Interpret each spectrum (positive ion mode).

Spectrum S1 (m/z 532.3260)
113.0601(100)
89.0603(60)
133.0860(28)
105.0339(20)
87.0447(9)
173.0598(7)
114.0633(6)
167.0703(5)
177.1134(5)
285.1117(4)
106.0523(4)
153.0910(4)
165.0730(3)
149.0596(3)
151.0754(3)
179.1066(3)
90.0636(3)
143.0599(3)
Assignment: Low-mass fragments fit 113.0601 C6H9O2+, 89.0603 C4H9O2+, 87.0447 C4H7O2+. RT = 15.1 min

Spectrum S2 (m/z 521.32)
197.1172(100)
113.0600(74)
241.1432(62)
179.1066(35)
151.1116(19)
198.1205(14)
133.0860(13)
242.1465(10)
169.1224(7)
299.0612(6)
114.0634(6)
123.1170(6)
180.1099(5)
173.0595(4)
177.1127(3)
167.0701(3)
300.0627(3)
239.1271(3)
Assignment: Low-mass fragments fit 123.1170 C9H15+, 113.0600 C6H9O2+. RT = 15.3 min

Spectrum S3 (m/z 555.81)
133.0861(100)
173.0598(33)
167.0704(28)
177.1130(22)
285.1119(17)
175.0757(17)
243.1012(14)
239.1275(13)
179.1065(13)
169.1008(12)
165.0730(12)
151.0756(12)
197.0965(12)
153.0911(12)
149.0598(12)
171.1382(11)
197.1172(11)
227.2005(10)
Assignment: Not annotated. RT = 15.2 min

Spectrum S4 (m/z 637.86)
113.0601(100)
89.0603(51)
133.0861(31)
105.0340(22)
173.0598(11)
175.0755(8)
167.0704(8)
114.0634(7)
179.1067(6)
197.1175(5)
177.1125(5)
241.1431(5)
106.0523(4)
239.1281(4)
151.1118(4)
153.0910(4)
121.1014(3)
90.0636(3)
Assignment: Low-mass fragments fit 113.0601 C6H9O2+, 89.0603 C4H9O2+. RT = 15.2 min

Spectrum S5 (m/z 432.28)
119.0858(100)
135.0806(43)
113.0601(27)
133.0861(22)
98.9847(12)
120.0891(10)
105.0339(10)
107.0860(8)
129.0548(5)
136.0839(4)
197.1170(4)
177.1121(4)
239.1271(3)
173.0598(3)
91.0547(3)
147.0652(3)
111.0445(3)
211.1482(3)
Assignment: Low-mass fragments fit 119.0858 C9H11+, 113.0601 C6H9O2+, 107.0860 C8H11+. RT = 15.3 min

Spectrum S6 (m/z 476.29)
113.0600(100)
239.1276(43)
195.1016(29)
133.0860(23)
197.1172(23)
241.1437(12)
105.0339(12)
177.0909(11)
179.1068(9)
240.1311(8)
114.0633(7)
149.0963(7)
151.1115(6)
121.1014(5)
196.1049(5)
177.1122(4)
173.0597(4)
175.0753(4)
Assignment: Low-mass fragments fit 113.0600 C6H9O2+. RT = 15.3 min

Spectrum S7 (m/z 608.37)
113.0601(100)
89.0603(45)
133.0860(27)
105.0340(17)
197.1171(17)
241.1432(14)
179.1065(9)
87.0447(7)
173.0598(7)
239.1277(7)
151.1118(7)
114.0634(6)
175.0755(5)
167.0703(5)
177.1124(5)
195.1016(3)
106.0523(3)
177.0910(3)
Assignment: Low-mass fragments fit 113.0601 C6H9O2+, 89.0603 C4H9O2+, 87.0447 C4H7O2+. RT = 15.3 min

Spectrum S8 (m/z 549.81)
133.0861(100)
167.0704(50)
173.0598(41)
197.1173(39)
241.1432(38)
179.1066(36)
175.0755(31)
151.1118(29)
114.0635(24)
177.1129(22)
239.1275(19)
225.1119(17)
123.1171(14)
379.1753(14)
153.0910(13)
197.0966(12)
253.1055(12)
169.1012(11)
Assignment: Low-mass fragments fit 123.1171 C9H15+. RT = 15.2 min

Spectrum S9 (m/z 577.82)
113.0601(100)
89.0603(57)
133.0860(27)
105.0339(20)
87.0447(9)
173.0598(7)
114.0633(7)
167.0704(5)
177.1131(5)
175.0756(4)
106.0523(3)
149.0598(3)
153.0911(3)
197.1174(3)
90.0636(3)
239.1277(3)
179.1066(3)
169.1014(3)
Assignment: Low-mass fragments fit 113.0601 C6H9O2+, 89.0603 C4H9O2+, 87.0447 C4H7O2+. RT = 15.2 min

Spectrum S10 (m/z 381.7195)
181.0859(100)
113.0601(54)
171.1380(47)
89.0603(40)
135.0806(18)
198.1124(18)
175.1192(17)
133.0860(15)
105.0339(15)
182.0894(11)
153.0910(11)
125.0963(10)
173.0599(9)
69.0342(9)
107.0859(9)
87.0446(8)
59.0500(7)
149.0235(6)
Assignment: Low-mass fragments fit 125.0963 C8H13O+, 113.0601 C6H9O2+, 107.0859 C8H11+, 89.0603 C4H9O2+, 87.0446 C4H7O2+, 69.0342 C4H5O+, 59.0500 C3H7O+. RT = 15.3 min

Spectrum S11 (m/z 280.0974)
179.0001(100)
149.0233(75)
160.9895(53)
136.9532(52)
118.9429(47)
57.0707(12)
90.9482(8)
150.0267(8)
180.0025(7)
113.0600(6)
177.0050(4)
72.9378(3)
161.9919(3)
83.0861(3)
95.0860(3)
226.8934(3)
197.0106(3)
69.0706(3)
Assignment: Low-mass fragments fit 113.0600 C6H9O2+, 57.0707 C4H9+. RT = 15.2 min

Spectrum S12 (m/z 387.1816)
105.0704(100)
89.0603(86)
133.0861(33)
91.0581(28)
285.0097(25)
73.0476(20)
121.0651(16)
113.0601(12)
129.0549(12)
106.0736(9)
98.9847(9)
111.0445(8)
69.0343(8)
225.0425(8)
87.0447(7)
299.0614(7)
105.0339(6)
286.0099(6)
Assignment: Low-mass fragments fit 129.0549 C6H9O3+, 121.0651 C8H9O+, 113.0601 C6H9O2+, 111.0445 C6H7O2+, 105.0704 C8H9+, 89.0603 C4H9O2+, 87.0447 C4H7O2+, 69.0343 C4H5O+. RT = 15.2 min

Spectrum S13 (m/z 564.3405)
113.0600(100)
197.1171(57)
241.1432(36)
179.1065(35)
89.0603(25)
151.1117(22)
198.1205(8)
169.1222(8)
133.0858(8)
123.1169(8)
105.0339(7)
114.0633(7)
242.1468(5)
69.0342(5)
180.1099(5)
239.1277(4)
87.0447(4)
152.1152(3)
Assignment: Low-mass fragments fit 123.1169 C9H15+, 113.0600 C6H9O2+, 89.0603 C4H9O2+. RT = 15.1 min

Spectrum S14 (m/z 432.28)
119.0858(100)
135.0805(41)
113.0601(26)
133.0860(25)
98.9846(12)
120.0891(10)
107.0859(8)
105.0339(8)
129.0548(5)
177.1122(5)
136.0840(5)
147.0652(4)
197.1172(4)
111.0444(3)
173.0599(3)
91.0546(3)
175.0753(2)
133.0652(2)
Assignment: Low-mass fragments fit 119.0858 C9H11+, 113.0601 C6H9O2+, 107.0859 C8H11+. RT = 15.1 min

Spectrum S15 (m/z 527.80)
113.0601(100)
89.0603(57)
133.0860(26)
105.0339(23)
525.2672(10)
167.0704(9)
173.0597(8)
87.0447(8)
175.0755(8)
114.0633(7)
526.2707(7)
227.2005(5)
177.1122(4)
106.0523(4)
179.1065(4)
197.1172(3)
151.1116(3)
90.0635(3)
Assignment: Low-mass fragments fit 113.0601 C6H9O2+, 89.0603 C4H9O2+, 87.0447 C4H7O2+. RT = 15.3 min

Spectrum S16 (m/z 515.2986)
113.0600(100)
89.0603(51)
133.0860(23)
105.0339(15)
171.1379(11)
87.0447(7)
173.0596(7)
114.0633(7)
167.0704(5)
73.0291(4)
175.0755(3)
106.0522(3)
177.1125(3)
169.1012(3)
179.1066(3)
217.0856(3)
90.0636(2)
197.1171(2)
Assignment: Low-mass fragments fit 113.0600 C6H9O2+, 89.0603 C4H9O2+, 87.0447 C4H7O2+. RT = 15.1 min

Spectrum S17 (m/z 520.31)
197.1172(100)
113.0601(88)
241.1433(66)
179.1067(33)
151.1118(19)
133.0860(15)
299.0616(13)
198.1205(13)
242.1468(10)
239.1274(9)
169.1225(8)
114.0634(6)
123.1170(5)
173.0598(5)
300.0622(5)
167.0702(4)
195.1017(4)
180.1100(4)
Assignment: Low-mass fragments fit 123.1170 C9H15+, 113.0601 C6H9O2+. RT = 15.2 min

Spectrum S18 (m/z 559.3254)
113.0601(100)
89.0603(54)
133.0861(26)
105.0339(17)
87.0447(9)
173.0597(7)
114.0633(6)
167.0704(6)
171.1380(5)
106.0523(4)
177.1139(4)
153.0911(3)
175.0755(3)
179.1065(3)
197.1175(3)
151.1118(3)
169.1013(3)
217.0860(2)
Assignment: Low-mass fragments fit 113.0601 C6H9O2+, 89.0603 C4H9O2+, 87.0447 C4H7O2+. RT = 15.1 min

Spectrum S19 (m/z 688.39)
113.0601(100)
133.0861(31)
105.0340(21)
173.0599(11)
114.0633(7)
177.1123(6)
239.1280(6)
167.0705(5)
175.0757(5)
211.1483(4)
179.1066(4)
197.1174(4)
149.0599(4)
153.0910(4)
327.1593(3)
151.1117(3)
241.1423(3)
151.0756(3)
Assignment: Low-mass fragments fit 113.0601 C6H9O2+. RT = 15.3 min

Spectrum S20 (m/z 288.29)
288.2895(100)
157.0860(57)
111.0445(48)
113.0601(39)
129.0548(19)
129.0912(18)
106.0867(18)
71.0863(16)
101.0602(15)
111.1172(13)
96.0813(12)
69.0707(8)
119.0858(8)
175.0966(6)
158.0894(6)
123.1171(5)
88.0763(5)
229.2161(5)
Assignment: Low-mass fragments fit 106.0867 C4H12NO2+, 88.0763 C4H10NO+, 71.0863 C5H11+, 69.0707 C5H9+. RT = 15.2 min

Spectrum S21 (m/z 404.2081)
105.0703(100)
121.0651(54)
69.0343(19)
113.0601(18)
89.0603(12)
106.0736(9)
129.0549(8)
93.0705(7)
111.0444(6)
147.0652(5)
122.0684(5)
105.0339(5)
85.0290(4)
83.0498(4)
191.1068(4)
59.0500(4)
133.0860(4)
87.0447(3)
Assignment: Low-mass fragments fit 129.0549 C6H9O3+, 121.0651 C8H9O+, 113.0601 C6H9O2+, 111.0444 C6H7O2+, 105.0703 C8H9+, 93.0705 C7H9+, 89.0603 C4H9O2+, 69.0343 C4H5O+. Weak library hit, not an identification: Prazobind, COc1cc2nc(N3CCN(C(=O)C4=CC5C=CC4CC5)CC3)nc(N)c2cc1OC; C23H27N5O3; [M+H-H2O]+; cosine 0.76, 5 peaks. RT = 15.3 min

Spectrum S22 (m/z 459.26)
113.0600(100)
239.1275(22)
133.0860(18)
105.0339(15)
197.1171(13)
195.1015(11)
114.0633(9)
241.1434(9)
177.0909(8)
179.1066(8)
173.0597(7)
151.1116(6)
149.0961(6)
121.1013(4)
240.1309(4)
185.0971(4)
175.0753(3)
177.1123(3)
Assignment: Low-mass fragments fit 113.0600 C6H9O2+. RT = 15.3 min

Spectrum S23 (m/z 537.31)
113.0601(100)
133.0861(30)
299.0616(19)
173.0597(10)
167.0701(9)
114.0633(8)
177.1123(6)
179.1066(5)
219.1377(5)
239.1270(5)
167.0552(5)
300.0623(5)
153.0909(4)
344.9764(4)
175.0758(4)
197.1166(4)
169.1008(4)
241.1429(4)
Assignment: Reads as siloxane background ion. RT = 15.1 min

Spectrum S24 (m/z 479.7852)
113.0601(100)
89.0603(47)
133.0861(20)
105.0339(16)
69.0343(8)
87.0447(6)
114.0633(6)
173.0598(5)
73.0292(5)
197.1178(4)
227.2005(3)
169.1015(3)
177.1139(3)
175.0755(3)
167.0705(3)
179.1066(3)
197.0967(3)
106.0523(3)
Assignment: Low-mass fragments fit 113.0601 C6H9O2+, 89.0603 C4H9O2+, 87.0447 C4H7O2+, 69.0343 C4H5O+. RT = 15.1 min

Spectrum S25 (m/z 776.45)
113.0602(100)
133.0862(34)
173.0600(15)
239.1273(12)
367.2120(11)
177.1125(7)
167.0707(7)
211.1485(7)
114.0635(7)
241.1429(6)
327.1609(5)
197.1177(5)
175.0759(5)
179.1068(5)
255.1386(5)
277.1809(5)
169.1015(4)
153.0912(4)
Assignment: Low-mass fragments fit 113.0602 C6H9O2+. RT = 15.3 min

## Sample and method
Source: Theonella swinhoei
MS platform: Q Exactive
Preparation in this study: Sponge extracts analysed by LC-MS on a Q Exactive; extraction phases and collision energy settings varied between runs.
Title: Theonella swinhoei (white chemotype)
